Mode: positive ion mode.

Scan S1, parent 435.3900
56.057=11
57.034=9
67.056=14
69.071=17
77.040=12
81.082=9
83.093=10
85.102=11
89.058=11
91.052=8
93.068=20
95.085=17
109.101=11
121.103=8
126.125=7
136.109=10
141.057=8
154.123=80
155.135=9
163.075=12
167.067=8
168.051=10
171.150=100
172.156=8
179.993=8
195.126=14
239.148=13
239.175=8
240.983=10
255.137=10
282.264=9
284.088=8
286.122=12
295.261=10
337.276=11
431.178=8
Fragments with one fitting formula: 171.150 C9H19N2O+, 154.123 C9H16NO+, 109.101 C8H13+, 95.085 C7H11+, 57.034 C3H5O+. Retention time: 23.1 min.

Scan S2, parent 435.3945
61.011=8
61.030=10
71.085=9 <C5H11+>
81.070=16 <C6H9+>
83.048=6
85.098=9
91.058=11
94.992=9
95.086=12 <C7H11+>
97.044=10
107.071=12
111.114=8
117.071=7
117.090=7
123.113=8
126.149=6
133.086=8
136.113=6 <C9H14N+>
137.098=8
153.055=15
154.122=100 <C9H16NO+>
161.149=11
171.149=70 <C9H19N2O+>
172.154=30
173.135=8
178.962=8
257.222=11 <C14H29N2O2+>
286.129=12
339.340=7
375.361=8 <C26H47O+ (CH4N2O lost)>
398.317=8
401.292=8
405.373=10
418.370=8
419.364=11 <C26H47N2O2+ (CH4 lost)>
435.394=7 <C27H51N2O2+ precursor>
Best ion formula, uncertain: C27H51N2O2+. A better scan would help confirm this. Confidence 0.81. Retention time: 23.1 min.

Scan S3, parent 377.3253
45.034=100 <C2H5O+>
55.053=12
57.071=7
71.048=9
72.045=7
85.099=11
89.060=38
95.084=10
101.062=11
105.071=10
109.031=7
109.099=12
117.067=10
123.117=8 <C9H15+>
133.084=31
134.094=5
136.111=9
145.101=12 <C11H13+>
164.120=6
195.121=33
195.150=8
270.243=8
357.213=10
358.308=7
C21H45O5+; most likely C21H44O5 as [M+H]+. No structure assigned. Likely class: Organooxygen compounds. Confidence 0.77. Retention time: 23.3 min.
Candidates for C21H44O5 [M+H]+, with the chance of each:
  0.44 2-[2-[2-(2-tridecoxyethoxy)ethoxy]ethoxy]ethanol, CCCCCCCCCCCCCOCCOCCOCCOCCO
  0.56 not listed

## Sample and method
Instrument: Bruker Daltonics maXis series
Preparation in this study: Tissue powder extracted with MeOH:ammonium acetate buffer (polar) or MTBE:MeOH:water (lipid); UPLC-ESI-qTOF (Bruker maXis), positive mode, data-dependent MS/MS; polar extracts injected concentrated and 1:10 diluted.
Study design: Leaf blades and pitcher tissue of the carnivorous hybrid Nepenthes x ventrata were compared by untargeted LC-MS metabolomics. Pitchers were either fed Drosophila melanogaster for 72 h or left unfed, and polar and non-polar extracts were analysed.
Run type: pooled QC
Method: concentrated injection, positive mode
Study: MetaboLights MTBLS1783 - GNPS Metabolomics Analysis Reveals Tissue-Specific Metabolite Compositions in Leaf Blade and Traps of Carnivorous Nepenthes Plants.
